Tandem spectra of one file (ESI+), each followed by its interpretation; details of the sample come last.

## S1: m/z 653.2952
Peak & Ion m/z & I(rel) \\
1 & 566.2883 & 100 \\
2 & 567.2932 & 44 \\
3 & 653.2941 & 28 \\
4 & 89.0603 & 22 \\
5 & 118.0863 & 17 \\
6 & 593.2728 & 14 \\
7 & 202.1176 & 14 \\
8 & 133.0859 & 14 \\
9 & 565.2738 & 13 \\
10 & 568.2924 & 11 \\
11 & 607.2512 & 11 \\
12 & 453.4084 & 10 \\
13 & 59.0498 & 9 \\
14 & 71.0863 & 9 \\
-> Small ions: 118.0863 C5H12NO2+, 89.0603 C4H9O2+, 71.0863 C5H11+, 59.0498 C3H7O+. Often a marker: 89.0603 (polyethylene glycol unit); isomers are possible. No confident formula. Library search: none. tR 19.5 min.

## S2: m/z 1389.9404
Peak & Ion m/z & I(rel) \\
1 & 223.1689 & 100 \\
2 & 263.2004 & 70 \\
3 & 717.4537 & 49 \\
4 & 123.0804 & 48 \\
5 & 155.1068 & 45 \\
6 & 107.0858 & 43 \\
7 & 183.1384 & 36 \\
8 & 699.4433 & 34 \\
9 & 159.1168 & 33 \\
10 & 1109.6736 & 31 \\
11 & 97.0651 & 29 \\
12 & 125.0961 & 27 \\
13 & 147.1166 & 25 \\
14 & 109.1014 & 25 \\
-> Tentative composition C78H133O20+. tR 19.5 min.
Peak formulas, by exact mass: 97.0651 C6H9O+; 107.0858 C8H11+; 109.1014 C8H13+; 123.0804 C8H11O+; 125.0961 C8H13O+; 147.1166 C11H15+; 155.1068 C9H15O2+; 159.1168 C12H15+; 183.1384 C11H19O2+

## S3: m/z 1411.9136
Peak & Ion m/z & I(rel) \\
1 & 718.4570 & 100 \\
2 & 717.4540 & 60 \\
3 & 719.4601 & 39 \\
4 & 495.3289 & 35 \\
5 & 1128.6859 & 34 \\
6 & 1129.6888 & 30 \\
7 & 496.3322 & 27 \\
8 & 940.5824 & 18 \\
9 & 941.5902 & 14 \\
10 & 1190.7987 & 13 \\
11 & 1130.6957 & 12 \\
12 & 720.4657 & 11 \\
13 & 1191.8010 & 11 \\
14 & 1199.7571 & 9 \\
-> Tentative composition C78H132NaO20+. A better scan would help confirm this. Some main peaks are unassigned, so the spectrum may be mixed. tR 19.5 min.

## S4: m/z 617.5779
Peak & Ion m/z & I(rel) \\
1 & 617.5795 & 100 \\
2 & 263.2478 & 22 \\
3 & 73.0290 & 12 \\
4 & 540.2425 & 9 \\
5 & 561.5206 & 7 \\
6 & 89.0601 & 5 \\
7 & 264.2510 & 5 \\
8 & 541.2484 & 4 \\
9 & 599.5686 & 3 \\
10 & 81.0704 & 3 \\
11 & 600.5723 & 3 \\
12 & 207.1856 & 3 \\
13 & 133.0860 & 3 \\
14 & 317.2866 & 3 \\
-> Neutral losses: H2O to 599.5686. Small ions: 89.0601 C4H9O2+, 81.0704 C6H9+, 73.0290 C3H5O2+. Often a marker: 89.0601 (polyethylene glycol unit); isomers are possible. No confident formula. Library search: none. tR 19.5 min.

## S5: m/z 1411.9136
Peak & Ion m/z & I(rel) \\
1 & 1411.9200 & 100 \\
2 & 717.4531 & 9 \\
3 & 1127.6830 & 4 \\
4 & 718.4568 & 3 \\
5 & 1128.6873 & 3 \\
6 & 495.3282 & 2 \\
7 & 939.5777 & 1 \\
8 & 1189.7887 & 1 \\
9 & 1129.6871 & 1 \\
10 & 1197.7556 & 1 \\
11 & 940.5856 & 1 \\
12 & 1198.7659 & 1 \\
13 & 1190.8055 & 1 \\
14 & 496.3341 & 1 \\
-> Tentative composition C78H132NaO20+. tR 19.5 min.

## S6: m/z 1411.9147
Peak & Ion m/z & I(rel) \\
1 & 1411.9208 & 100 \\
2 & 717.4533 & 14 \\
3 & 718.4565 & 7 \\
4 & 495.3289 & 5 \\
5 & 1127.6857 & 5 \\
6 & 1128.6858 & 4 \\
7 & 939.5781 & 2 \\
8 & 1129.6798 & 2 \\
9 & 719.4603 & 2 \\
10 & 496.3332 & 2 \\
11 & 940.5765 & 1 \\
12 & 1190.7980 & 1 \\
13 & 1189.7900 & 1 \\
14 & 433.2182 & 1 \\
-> Tentative composition C78H132NaO20+. tR 19.5 min.

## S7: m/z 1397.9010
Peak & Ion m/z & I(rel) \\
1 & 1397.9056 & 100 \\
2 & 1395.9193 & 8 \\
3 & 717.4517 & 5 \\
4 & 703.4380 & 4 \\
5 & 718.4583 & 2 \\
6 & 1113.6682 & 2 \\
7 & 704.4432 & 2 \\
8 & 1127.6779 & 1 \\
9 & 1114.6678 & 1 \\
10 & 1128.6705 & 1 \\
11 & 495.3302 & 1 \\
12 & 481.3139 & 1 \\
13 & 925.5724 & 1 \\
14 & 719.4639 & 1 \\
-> Ion C77H130NaO20+, likely [M+Na]+ of C77H130O20; structure open. tR 19.5 min.

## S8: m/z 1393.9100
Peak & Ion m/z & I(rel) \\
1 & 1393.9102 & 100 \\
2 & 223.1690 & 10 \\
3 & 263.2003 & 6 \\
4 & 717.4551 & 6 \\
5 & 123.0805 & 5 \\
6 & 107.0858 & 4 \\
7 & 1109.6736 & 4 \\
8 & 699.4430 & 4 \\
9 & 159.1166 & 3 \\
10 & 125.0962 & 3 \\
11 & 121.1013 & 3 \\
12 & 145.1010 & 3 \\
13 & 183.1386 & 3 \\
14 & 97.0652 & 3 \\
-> Tentative composition C78H130NaO19+. This ion alone may not settle the call. tR 19.5 min.
Peak formulas, by exact mass: 97.0652 C6H9O+; 107.0858 C8H11+; 121.1013 C9H13+; 123.0805 C8H11O+; 125.0962 C8H13O+; 145.1010 C11H13+; 159.1166 C12H15+; 183.1386 C11H19O2+; 263.2003 C15H28NaO2+; 1393.9102 precursor

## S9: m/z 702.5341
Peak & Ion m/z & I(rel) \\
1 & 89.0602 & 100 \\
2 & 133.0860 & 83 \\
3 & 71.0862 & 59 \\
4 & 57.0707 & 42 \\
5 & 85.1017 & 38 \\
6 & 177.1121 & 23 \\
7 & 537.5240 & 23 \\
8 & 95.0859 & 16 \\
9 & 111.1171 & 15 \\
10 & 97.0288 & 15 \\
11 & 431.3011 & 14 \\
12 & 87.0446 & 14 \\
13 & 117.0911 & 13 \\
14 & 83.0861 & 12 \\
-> Ion C35H76NO12+, likely [M+NH4]+ of C35H72O12; structure open. A better scan would help confirm this. tR 19.5 min.
Candidates for C35H72O12 [M+NH4]+, with the chance of each: CCCCCCCCCCCCCOCCOCCOCCOCCOCCOCCOCCOCCOCCOCCOCCO, p=23%; CC(C)CCCCCCCCCCOCCOCCOCCOCCOCCOCCOCCOCCOCCOCCOCCO, p=6%; something else, p=71%
Peak formulas, by exact mass: 57.0707 C4H9+; 71.0862 C5H11+; 83.0861 C6H11+; 85.1017 C6H13+; 87.0446 C4H7O2+; 89.0602 C4H9O2+; 95.0859 C7H11+; 97.0288 C5H5O2+; 111.1171 C8H15+; 117.0911 C6H13O2+; 133.0860 C6H13O3+; 177.1121 C8H17O4+

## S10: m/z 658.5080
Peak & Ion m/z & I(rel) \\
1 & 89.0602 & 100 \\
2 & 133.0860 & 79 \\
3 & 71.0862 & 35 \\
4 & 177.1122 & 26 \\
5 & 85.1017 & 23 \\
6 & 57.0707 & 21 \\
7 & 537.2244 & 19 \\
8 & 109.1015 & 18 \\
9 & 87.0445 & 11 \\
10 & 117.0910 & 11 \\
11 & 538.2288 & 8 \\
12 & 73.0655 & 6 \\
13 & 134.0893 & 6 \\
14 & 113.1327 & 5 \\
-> Tentatively C13-Alcohol-10-ethoxylate, CCCCCCCCCCCCCOCCOCCOCCOCCOCCOCCOCCOCCOCCOCCO or a related isomer (C33H68O11, [M+NH4]+). Class: Organooxygen compounds. tR 19.5 min.
Candidates for C33H68O11 [M+NH4]+, with the chance of each: C13-Alcohol-10-ethoxylate, CCCCCCCCCCCCCOCCOCCOCCOCCOCCOCCOCCOCCOCCOCCO, p=38%; CC(C)CCCCCCCCCCOCCOCCOCCOCCOCCOCCOCCOCCOCCOCCO, p=4%; something else, p=58%
Peak formulas, by exact mass: 57.0707 C4H9+; 71.0862 C5H11+; 73.0655 C4H9O+; 85.1017 C6H13+; 87.0445 C4H7O2+; 89.0602 C4H9O2+; 109.1015 C8H13+; 113.1327 C8H17+; 117.0910 C6H13O2+; 133.0860 C6H13O3+; 177.1122 C8H17O4+

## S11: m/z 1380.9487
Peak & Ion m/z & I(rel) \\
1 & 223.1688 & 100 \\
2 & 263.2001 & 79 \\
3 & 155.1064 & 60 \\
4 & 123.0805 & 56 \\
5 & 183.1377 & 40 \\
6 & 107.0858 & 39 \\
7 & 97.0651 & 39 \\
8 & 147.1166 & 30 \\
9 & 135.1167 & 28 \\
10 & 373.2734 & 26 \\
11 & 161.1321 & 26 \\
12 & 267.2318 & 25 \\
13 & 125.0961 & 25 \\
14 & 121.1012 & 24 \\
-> Tentative composition C76H134NO20+. tR 19.5 min.
Peak formulas, by exact mass: 97.0651 C6H9O+; 107.0858 C8H11+; 121.1012 C9H13+; 123.0805 C8H11O+; 125.0961 C8H13O+; 135.1167 C10H15+; 147.1166 C11H15+; 155.1064 C9H15O2+; 267.2318 C17H31O2+

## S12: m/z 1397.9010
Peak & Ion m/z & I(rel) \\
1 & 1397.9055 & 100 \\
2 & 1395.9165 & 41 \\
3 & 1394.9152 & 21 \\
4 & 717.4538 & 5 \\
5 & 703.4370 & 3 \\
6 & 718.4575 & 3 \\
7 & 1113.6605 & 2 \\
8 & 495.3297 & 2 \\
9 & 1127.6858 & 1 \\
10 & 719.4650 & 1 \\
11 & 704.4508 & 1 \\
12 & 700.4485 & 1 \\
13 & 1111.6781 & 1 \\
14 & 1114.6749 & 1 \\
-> Tentative composition C77H130NaO20+. A better scan would help confirm this. tR 19.5 min.

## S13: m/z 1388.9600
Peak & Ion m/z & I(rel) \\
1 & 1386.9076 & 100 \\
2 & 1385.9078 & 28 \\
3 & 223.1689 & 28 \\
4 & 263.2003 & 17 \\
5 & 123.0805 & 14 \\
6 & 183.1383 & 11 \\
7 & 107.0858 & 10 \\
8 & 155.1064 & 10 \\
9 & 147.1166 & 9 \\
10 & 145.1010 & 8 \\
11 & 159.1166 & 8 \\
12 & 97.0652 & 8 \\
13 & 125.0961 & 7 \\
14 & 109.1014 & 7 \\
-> Tentative composition C78H134NO19+. This ion alone may not settle the call. tR 19.5 min.

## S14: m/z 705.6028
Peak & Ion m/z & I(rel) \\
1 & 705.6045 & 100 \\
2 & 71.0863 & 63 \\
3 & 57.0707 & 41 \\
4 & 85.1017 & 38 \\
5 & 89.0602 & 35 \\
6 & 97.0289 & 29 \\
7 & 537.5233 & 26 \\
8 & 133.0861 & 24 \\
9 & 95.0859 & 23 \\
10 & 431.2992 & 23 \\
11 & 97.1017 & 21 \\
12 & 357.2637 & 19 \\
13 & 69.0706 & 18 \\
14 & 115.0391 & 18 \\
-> Tentative composition C40H82NO8+. What was isolated is the M+1 isotope of that ion. tR 19.5 min.

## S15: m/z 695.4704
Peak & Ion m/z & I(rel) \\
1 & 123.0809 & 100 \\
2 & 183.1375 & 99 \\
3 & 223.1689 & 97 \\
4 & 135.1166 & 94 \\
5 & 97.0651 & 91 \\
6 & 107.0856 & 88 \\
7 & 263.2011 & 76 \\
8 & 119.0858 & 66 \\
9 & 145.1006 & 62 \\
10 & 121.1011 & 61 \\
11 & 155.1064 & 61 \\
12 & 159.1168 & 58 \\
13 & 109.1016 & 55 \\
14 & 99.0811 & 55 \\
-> Small ions: 159.1168 C12H15+, 123.0809 C8H11O+, 121.1011 C9H13+, 119.0858 C9H11+, 109.1016 C8H13+, 107.0856 C8H11+, 99.0811 C6H11O+, 97.0651 C6H9O+. No confident formula. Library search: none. tR 19.5 min.

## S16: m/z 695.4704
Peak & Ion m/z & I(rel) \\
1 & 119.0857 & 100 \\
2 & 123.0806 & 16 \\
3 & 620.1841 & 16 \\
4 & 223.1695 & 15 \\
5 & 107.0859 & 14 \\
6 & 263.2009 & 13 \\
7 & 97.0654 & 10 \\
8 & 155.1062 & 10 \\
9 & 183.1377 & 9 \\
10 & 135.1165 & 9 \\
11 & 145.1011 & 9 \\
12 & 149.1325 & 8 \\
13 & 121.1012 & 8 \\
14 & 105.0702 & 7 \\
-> Small ions: 149.1325 C11H17+, 145.1011 C11H13+, 121.1012 C9H13+, 119.0857 C9H11+, 107.0859 C8H11+, 105.0702 C8H9+, 97.0654 C6H9O+. No confident formula. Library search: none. tR 19.5 min.

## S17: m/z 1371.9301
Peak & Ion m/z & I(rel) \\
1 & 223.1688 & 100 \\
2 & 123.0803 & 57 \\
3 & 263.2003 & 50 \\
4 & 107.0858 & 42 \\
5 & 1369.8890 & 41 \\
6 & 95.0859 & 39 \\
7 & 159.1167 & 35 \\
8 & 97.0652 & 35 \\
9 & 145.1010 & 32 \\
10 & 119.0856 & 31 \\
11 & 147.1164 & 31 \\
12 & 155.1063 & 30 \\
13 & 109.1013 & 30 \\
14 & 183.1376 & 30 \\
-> Tentative composition C78H131O19+. This ion alone may not settle the call. tR 19.5 min.
Peak formulas, by exact mass: 95.0859 C7H11+; 97.0652 C6H9O+; 107.0858 C8H11+; 109.1013 C8H13+; 119.0856 C9H11+; 123.0803 C8H11O+; 145.1010 C11H13+; 147.1164 C11H15+; 155.1063 C9H15O2+; 159.1167 C12H15+

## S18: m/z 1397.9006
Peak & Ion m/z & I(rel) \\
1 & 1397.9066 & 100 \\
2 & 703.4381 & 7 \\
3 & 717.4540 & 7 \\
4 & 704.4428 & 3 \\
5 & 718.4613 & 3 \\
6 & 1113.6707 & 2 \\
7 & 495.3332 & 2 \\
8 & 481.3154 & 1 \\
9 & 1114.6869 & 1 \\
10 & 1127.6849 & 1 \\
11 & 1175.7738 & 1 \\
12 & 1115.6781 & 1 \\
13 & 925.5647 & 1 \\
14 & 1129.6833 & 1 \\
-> Ion C77H130NaO20+, likely [M+Na]+ of C77H130O20; structure open. tR 19.5 min.

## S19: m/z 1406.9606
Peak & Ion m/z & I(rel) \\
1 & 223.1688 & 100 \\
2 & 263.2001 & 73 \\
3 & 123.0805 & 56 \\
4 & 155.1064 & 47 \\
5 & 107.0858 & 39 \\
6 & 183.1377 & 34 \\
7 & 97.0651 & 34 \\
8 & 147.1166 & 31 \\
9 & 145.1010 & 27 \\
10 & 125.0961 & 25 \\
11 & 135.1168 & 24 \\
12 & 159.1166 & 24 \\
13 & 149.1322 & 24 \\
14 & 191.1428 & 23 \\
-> Tentative composition C78H136NO20+. A better scan would help confirm this. tR 19.6 min.
Peak formulas, by exact mass: 97.0651 C6H9O+; 107.0858 C8H11+; 123.0805 C8H11O+; 125.0961 C8H13O+; 135.1168 C10H15+; 145.1010 C11H13+; 147.1166 C11H15+; 149.1322 C11H17+; 155.1064 C9H15O2+; 159.1166 C12H15+

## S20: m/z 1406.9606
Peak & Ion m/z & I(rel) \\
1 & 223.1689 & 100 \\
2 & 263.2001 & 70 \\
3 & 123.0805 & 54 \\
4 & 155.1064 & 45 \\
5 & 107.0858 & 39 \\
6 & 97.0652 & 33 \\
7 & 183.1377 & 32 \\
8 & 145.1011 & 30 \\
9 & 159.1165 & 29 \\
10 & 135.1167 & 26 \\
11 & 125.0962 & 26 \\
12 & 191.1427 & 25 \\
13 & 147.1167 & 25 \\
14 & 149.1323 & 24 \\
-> Tentative composition C78H136NO20+. tR 19.6 min.
Peak formulas, by exact mass: 97.0652 C6H9O+; 107.0858 C8H11+; 123.0805 C8H11O+; 125.0962 C8H13O+; 135.1167 C10H15+; 145.1011 C11H13+; 147.1167 C11H15+; 149.1323 C11H17+; 155.1064 C9H15O2+; 159.1165 C12H15+; 183.1377 C11H19O2+

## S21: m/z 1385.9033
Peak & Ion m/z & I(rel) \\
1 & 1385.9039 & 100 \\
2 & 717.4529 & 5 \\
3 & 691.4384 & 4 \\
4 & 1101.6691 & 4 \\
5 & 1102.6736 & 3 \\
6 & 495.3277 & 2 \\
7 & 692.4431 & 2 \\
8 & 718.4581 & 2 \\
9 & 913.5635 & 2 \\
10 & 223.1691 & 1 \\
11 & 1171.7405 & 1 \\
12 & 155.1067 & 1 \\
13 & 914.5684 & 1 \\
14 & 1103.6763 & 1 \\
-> Ion C76H130NaO20+, likely [M+Na]+ of C76H130O20; structure open. tR 19.6 min.

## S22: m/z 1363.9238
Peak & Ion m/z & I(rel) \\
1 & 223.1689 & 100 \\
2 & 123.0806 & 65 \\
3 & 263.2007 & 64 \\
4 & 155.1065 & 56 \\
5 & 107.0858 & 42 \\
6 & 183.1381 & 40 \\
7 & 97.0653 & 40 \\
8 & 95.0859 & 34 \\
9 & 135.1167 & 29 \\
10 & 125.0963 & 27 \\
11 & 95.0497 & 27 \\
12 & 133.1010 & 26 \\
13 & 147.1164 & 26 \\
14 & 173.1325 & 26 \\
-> Ion C76H131O20+, likely [M+H]+ of C76H130O20; structure open. tR 19.6 min.
Peak formulas, by exact mass: 95.0497 C6H7O+; 95.0859 C7H11+; 97.0653 C6H9O+; 107.0858 C8H11+; 123.0806 C8H11O+; 125.0963 C8H13O+; 133.1010 C10H13+; 135.1167 C10H15+; 155.1065 C9H15O2+; 173.1325 C13H17+; 183.1381 C11H19O2+; 263.2007 C17H27O2+

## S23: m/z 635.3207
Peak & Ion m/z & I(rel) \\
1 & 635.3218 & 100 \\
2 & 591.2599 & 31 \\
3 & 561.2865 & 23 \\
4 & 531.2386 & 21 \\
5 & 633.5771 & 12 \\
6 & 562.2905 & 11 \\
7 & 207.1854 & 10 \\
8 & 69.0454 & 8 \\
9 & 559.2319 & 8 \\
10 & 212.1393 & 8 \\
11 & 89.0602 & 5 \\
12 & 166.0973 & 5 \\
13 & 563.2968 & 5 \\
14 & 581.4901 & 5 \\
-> Small ions: 89.0602 C4H9O2+, 69.0454 C3H5N2+. Often a marker: 89.0602 (polyethylene glycol unit); isomers are possible. No confident formula. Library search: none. tR 19.6 min.

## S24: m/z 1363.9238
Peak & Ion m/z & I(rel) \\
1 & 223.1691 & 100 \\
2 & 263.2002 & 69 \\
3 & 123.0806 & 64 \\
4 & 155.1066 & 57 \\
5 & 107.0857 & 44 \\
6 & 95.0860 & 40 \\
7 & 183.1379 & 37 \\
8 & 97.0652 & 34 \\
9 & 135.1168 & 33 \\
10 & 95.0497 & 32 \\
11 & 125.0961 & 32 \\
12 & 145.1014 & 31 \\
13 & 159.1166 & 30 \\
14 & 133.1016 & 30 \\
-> Tentative composition C76H131O20+. tR 19.6 min.
Peak formulas, by exact mass: 95.0497 C6H7O+; 95.0860 C7H11+; 97.0652 C6H9O+; 107.0857 C8H11+; 123.0806 C8H11O+; 125.0961 C8H13O+; 133.1016 C10H13+; 135.1168 C10H15+; 145.1014 C11H13+; 155.1066 C9H15O2+; 159.1166 C12H15+; 183.1379 C11H19O2+

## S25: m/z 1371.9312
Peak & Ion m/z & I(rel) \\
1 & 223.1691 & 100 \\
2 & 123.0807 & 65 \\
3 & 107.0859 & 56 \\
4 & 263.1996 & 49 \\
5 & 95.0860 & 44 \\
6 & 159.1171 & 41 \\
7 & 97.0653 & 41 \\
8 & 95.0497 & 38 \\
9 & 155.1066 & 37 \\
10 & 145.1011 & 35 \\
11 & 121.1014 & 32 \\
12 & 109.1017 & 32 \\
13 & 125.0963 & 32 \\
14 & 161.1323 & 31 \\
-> Tentative composition C78H131O19+. This ion alone may not settle the call. tR 19.6 min.
Peak formulas, by exact mass: 95.0497 C6H7O+; 95.0860 C7H11+; 97.0653 C6H9O+; 107.0859 C8H11+; 109.1017 C8H13+; 121.1014 C9H13+; 123.0807 C8H11O+; 125.0963 C8H13O+; 145.1011 C11H13+; 155.1066 C9H15O2+; 159.1171 C12H15+; 161.1323 C12H17+

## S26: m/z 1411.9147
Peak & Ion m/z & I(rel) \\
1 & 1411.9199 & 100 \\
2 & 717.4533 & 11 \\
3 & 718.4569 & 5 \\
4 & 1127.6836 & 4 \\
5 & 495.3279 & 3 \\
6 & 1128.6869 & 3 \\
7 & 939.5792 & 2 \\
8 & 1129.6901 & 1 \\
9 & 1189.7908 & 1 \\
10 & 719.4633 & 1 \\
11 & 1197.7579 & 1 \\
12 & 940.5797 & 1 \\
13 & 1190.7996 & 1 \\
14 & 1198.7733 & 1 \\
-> Tentative composition C78H132NaO20+. tR 19.6 min.

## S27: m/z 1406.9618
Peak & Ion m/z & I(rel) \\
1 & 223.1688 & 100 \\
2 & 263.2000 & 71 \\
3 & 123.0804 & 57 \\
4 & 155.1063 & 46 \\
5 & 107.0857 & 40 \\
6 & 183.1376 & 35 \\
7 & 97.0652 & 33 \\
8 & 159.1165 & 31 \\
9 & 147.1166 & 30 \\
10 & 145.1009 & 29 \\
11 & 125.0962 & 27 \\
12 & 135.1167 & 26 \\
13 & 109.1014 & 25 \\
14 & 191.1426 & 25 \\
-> Tentative composition C78H136NO20+. tR 19.6 min.
Peak formulas, by exact mass: 97.0652 C6H9O+; 107.0857 C8H11+; 109.1014 C8H13+; 123.0804 C8H11O+; 125.0962 C8H13O+; 135.1167 C10H15+; 145.1009 C11H13+; 147.1166 C11H15+; 155.1063 C9H15O2+; 159.1165 C12H15+

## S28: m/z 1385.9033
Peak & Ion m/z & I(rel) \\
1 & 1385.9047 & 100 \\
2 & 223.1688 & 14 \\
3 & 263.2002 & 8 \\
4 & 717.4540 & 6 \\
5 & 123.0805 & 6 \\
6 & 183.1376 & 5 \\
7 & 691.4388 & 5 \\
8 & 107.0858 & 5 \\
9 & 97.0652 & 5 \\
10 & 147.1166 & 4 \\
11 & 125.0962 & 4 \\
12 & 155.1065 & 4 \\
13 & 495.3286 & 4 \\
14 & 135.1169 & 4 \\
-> Tentative composition C76H130NaO20+. tR 19.6 min.
Candidates for C76H130O20 [M+Na]+, with the chance of each: hurghadolide A, COC1CC(C)OC(CCC(C)C(O)C(C)C2OC(=O)C=CC(C)=CCC(O)CC3C=CCC(CC(OC)C(C)C(O)CC(O)C(C)C(C(C)C(O)C(C)CCC4CC(OC)CC(C)O4)OC(=O)C(C)=CCC(O)CC4C=CCC(CC(OC)C(C)C(O)CC(O)C2C)O4)O3)C1, p=11%; something else, p=89%
Peak formulas, by exact mass: 97.0652 C6H9O+; 107.0858 C8H11+; 123.0805 C8H11O+; 125.0962 C8H13O+; 135.1169 C10H15+; 147.1166 C11H15+; 155.1065 C9H15O2+; 263.2002 C15H28NaO2+; 495.3286 C35H43O2+; 1385.9047 precursor

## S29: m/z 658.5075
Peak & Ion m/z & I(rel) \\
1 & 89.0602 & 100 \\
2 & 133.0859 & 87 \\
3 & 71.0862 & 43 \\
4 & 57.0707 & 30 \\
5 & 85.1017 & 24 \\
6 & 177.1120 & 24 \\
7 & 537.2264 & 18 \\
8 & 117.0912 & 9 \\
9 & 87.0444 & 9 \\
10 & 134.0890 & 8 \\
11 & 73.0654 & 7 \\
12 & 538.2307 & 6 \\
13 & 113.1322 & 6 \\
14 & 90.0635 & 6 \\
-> Tentatively C13-Alcohol-10-ethoxylate, CCCCCCCCCCCCCOCCOCCOCCOCCOCCOCCOCCOCCOCCOCCO or a related isomer (C33H68O11, [M+NH4]+). tR 19.6 min.
Candidates for C33H68O11 [M+NH4]+, with the chance of each: C13-Alcohol-10-ethoxylate, CCCCCCCCCCCCCOCCOCCOCCOCCOCCOCCOCCOCCOCCOCCO, p=38%; CC(C)CCCCCCCCCCOCCOCCOCCOCCOCCOCCOCCOCCOCCOCCO, p=4%; something else, p=58%
Peak formulas, by exact mass: 57.0707 C4H9+; 71.0862 C5H11+; 73.0654 C4H9O+; 85.1017 C6H13+; 87.0444 C4H7O2+; 89.0602 C4H9O2+; 113.1322 C8H17+; 117.0912 C6H13O2+; 133.0859 C6H13O3+; 177.1120 C8H17O4+

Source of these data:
Organism: Theonella swinhoei
Instrument: Q Exactive
Preparation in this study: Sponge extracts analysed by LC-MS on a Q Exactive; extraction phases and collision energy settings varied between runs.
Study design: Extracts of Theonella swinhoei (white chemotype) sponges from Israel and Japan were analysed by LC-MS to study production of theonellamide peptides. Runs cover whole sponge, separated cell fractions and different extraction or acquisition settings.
Material: sponge tissue
Title: Theonella swinhoei (white chemotype)
